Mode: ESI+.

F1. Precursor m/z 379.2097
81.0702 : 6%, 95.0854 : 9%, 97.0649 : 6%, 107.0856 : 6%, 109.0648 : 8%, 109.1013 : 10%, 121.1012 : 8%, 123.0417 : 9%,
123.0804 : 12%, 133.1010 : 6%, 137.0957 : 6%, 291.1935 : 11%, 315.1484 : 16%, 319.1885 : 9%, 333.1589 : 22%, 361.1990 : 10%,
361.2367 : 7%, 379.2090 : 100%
Tentative composition C19H32NaO6+. Another ion of the same compound would help confirm this. Estimated probability 0.76. tR 8.8 min.
Peak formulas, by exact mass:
m/z 81.0702 C6H9+
m/z 95.0854 C7H11+
m/z 97.0649 C6H9O+
m/z 107.0856 C8H11+
m/z 109.0648 C7H9O+
m/z 109.1013 C8H13+
m/z 123.0417 C5H8NaO2+
m/z 291.1935 C16H28NaO3+ (loss of C3H4O3)
m/z 319.1885 C17H28NaO4+ (loss of C2H4O2)
m/z 361.1990 C19H30NaO5+ (loss of H2O)
m/z 379.2090 C19H32NaO6+ precursor

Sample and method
Source given for the study: environmental samples
MS platform: Q Exactive
Preparation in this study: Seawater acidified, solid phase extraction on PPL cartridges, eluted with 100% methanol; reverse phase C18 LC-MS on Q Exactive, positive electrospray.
Extract: solid phase extraction (PPL), methanol
Material: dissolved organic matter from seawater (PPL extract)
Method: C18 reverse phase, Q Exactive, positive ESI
Data set: Lab ETNP 2017 and 2018
Keywords: DOM, marine metabolomes
